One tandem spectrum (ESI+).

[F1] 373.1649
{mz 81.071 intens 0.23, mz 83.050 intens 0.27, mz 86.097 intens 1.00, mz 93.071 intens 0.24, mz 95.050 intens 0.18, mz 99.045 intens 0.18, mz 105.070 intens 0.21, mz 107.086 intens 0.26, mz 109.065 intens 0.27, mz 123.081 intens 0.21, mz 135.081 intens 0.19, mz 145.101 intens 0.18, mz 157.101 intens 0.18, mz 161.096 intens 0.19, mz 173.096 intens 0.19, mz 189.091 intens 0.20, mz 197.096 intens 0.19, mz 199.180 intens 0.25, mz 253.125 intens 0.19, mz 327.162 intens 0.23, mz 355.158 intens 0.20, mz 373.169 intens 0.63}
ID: Small ions: 157.101 C12H13+, 135.081 C9H11O+, 109.065 C7H9O+, 107.086 C8H11+, 105.070 C8H9+, 99.045 C5H7O2+, 95.050 C6H7O+, 93.071 C7H9+, 86.097 C5H12N+, 83.050 C5H7O+, 81.071 C6H9+. Commonly read as 86.097 (leucine or isoleucine immonium), though other structures fit. No confident formula. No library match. Retention 5.9 min.

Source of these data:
Source given for the study: environmental samples
Sample: method: laboratory 12; material: marine dissolved organic matter, PPL extract; extract: PPL solid-phase extraction
Dataset: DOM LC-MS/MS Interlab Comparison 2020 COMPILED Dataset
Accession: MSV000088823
